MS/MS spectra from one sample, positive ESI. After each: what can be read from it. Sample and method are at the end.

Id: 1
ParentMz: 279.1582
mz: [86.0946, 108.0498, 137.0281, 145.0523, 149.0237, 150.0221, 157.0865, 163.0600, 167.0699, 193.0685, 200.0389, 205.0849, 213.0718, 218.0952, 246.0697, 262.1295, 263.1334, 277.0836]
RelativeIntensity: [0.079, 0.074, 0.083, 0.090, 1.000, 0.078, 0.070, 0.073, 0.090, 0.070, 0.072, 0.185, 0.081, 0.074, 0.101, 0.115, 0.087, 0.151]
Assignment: [M+H]+ of C16H22O4; a weak lead is Dibutyl phthalate, CCCCOC(=O)c1ccccc1C(=O)OCCCC or something close to it. Class: Benzene and substituted derivatives. Estimated probability 0.52. Retention 1.0 min.
Possible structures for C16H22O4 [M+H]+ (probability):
  Dibutyl phthalate, CCCCOC(=O)c1ccccc1C(=O)OCCCC: 24%
  none of these: 76%
Peak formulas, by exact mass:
  149.0237: C8H5O3+
  157.0865: C8H13O3+
  167.0699: C9H11O3+
  205.0849: C12H13O3+

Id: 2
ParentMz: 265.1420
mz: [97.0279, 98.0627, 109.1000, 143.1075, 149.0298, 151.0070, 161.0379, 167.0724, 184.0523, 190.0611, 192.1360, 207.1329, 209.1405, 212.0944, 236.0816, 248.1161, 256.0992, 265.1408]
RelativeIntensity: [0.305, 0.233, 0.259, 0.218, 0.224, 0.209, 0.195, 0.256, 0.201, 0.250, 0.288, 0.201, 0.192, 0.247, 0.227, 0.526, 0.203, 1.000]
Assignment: Neutral losses: NH3 to 248.1161. Low-mass fragments fit 143.1075 C8H15O2+. No confident formula. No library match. Retention 1.0 min.

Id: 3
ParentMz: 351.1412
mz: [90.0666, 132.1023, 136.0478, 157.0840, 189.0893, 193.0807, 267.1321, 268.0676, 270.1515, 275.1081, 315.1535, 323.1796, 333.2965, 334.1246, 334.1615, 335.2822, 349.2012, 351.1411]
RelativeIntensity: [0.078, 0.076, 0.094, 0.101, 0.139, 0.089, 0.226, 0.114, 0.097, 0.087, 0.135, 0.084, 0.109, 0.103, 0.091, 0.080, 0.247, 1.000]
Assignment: Neutral losses: C6H10O5 to 189.0893. Low-mass fragments fit 132.1023 C6H14NO2+. No confident formula. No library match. Retention 1.0 min.

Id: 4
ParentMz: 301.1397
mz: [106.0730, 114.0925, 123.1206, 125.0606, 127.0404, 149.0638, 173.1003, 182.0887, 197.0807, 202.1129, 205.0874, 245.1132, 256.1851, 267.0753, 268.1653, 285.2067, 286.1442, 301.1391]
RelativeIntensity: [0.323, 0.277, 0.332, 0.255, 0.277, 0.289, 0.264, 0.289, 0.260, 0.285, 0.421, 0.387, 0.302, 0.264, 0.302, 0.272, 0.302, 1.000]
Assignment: Tentative composition C16H22NaO4+. A better scan would help confirm this. Much of the strong signal is not assigned to this ion. Retention 1.1 min.

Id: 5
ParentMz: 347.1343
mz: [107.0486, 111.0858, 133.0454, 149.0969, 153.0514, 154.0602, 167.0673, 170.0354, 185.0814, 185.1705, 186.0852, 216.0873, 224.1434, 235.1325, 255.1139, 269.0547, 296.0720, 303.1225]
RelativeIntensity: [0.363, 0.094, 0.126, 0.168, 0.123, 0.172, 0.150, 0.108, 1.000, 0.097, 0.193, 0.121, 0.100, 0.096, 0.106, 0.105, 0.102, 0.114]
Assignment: Likely formula C15H22O9 ([M+H]+, ion C15H23O9+). A better scan would help confirm this. Estimated probability 0.77. Retention 1.0 min.
Peak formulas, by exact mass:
  107.0486: C7H7O+
  149.0969: C10H13O+
  170.0354: C11H6O2+•
  185.0814: C9H13O4+
  235.1325: C14H19O3+

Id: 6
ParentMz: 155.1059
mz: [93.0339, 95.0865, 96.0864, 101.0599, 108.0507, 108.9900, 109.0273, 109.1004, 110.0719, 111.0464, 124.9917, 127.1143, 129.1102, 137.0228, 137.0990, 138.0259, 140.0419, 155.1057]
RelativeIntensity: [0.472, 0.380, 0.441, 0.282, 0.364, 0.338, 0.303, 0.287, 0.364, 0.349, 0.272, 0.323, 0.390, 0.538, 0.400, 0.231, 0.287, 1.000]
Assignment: Tentative composition C9H15O2+. A better scan would help confirm this. Retention 1.0 min.

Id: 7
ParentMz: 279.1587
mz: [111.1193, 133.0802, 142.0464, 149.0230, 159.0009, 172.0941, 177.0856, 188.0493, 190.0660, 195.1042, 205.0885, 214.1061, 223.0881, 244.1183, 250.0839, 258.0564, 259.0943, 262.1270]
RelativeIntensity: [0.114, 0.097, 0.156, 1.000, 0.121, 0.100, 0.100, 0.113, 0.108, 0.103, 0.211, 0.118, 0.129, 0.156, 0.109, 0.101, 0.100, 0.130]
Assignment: Tentative composition C16H23O4+. Much of the strong signal is not assigned to this ion. Retention 0.9 min.

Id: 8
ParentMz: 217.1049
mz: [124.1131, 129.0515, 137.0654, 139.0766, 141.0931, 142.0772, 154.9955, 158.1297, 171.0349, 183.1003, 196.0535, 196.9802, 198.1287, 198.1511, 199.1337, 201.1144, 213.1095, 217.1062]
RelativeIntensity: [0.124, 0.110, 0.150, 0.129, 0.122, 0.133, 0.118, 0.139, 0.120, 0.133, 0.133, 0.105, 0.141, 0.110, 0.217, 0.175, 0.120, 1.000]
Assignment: No confident formula. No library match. Retention 1.0 min.

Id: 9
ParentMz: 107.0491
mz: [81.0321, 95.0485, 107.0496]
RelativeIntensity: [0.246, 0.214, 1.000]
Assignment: Tentative composition C7H7O+. Possibly formed in the source. Retention 1.1 min.

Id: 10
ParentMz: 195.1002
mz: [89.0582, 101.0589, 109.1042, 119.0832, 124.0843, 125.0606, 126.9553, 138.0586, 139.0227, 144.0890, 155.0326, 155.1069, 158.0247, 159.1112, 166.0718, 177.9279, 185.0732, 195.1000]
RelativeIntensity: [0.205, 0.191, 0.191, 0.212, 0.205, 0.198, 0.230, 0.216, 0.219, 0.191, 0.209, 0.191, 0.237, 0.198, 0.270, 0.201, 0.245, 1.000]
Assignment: Tentative composition C9H16NaO3+. Another ion of the same compound would help confirm this. Much of the strong signal is not assigned to this ion. Retention 1.0 min.

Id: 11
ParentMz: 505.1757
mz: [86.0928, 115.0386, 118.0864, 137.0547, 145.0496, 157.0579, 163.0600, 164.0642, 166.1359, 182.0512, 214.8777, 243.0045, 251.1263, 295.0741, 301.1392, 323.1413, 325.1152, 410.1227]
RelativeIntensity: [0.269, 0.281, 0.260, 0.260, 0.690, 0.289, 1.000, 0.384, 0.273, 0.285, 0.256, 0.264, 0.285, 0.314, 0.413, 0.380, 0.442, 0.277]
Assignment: Low-mass fragments fit 118.0864 C5H12NO2+, 115.0386 C5H7O3+. No confident formula. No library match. Retention 1.0 min.

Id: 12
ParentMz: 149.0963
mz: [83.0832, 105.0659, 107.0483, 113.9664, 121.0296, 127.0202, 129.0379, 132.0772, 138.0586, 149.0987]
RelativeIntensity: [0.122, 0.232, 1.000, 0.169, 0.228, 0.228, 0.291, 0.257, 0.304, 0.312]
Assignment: Likely formula C10H12O ([M+H]+, ion C10H13O+). Retention 1.0 min.

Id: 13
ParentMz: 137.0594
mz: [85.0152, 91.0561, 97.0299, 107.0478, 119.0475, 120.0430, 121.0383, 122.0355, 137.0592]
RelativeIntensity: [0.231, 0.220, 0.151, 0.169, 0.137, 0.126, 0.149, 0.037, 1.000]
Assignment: Composition C8H9O2+; not identified further. A better scan would help confirm this. Retention 0.9 min.

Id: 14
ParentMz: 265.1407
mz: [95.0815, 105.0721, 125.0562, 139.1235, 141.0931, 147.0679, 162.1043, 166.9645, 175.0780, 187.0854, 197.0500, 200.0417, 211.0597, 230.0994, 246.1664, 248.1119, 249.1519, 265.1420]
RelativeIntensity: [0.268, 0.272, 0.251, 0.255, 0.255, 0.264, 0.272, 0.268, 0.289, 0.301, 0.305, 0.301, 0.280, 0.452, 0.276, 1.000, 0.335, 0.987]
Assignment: No confident formula. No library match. Retention 0.9 min.

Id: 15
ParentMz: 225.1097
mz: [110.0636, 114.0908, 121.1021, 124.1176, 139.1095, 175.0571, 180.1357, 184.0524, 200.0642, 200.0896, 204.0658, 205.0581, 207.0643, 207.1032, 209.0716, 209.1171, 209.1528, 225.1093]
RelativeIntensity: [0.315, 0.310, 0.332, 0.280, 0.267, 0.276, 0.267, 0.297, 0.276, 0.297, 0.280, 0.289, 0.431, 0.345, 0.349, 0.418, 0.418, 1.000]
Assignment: Tentative composition C10H18NaO4+. This spectrum alone may not be enough to confirm it. Much of the strong signal is not assigned to this ion. Retention 1.0 min.

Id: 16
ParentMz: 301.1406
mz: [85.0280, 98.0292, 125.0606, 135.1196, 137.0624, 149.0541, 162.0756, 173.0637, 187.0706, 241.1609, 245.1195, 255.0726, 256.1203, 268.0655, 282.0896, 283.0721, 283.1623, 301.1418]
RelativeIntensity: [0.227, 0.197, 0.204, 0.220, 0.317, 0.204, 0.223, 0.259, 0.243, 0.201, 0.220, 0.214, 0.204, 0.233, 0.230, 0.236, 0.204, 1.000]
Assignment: Tentative composition C16H22NaO4+. A better scan would help confirm this. Much of the strong signal is not assigned to this ion. Retention 1.0 min.

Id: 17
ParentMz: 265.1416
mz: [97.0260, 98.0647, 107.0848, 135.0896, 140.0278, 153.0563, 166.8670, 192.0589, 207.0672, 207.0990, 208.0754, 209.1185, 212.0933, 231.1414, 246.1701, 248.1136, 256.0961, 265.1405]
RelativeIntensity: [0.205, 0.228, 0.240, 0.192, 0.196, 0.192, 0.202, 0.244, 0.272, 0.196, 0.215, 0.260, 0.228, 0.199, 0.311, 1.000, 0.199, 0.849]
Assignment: Neutral losses: NH3 to 248.1136. Low-mass fragments fit 107.0848 C8H11+. No confident formula. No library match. Retention 0.9 min.

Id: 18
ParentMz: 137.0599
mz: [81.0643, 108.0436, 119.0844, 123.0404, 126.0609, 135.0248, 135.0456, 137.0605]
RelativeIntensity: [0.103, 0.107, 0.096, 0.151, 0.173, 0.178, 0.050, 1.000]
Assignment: Tentative composition C8H9O2+. Retention 1.0 min.

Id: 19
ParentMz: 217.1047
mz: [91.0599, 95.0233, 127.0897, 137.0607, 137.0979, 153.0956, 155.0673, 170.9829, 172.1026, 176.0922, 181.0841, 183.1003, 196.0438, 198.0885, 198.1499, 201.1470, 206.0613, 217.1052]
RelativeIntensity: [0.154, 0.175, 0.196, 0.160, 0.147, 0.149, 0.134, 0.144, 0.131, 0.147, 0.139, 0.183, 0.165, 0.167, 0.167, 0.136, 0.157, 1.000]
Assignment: Neutral losses: 2 H2O to 181.0841. Low-mass fragments fit 95.0233 C4H3N2O+. No confident formula. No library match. Retention 1.0 min.

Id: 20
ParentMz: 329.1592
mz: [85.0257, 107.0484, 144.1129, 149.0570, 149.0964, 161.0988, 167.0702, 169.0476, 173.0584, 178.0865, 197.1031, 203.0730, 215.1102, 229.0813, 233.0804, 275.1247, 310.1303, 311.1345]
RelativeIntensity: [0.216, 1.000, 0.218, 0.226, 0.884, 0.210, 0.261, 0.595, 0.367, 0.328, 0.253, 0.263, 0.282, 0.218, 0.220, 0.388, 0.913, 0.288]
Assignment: Neutral losses: C6H12O6 to 149.0964. Low-mass fragments fit 144.1129 C6H14N3O+. No confident formula. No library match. Retention 1.0 min.

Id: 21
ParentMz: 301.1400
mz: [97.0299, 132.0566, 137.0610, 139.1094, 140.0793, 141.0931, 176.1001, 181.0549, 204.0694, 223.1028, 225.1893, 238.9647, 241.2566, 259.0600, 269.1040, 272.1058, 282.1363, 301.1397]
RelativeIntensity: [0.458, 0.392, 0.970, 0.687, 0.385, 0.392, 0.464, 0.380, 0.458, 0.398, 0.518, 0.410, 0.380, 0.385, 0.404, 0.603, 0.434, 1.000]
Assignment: Tentative composition C16H22NaO4+. A better scan would help confirm this. Much of the strong signal is not assigned to this ion. Retention 1.0 min.

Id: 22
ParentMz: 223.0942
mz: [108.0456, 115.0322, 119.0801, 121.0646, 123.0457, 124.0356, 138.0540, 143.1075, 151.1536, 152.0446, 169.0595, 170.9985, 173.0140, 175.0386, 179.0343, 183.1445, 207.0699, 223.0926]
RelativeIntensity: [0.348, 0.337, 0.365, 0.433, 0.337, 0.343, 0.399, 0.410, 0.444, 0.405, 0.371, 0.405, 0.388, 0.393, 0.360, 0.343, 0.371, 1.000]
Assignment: Tentative composition C10H16NaO4+. A better scan would help confirm this. Much of the strong signal is not assigned to this ion. Retention 1.0 min.

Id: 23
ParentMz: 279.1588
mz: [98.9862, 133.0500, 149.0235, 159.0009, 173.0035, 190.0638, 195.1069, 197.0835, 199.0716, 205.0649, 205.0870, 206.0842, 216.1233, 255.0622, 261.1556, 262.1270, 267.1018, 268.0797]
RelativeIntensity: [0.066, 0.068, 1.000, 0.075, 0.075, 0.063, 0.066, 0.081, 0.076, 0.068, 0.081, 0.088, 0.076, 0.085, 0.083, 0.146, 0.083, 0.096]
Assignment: [M+H]+ of C16H22O4; a weak lead is Dibutyl phthalate, CCCCOC(=O)c1ccccc1C(=O)OCCCC or something close to it. Class: Benzene and substituted derivatives. Estimated probability 0.52. Retention 0.9 min.
Possible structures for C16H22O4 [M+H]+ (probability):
  Dibutyl phthalate, CCCCOC(=O)c1ccccc1C(=O)OCCCC: 19%
  Butyl isobutyl phthalate, CCCCOC(=O)c1ccccc1C(=O)OCC(C)C: 8%
  none of these: 73%
Peak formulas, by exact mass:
  133.0500: C5H9O4+
  149.0235: C8H5O3+
  205.0870: C12H13O3+

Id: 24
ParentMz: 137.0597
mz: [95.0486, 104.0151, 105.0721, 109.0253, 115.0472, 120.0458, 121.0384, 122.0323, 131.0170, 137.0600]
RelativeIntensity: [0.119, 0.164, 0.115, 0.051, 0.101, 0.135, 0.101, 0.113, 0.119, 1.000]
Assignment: Likely formula C8H8O2 ([M+H]+, ion C8H9O2+). Retention 0.9 min.

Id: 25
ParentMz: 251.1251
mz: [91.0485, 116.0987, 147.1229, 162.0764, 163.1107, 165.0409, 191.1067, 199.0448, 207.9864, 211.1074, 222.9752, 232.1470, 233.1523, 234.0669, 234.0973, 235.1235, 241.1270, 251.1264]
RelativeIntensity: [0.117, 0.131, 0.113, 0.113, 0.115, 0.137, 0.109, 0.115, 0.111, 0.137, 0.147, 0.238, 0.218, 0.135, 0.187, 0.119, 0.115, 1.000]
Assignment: Tentative composition C12H20NaO4+. A better scan would help confirm this. Much of the strong signal is not assigned to this ion. Retention 1.0 min.

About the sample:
Listed for the study as a whole: Homo sapiens, environmental samples
Mass spectrometer: maXis
Preparation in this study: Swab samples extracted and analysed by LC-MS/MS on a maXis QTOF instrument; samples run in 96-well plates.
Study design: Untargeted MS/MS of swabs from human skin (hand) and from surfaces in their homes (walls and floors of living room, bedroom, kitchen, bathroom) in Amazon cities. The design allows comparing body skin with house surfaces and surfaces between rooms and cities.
Sample: material: house floor surface
Title: Amazon skin and environmental samples
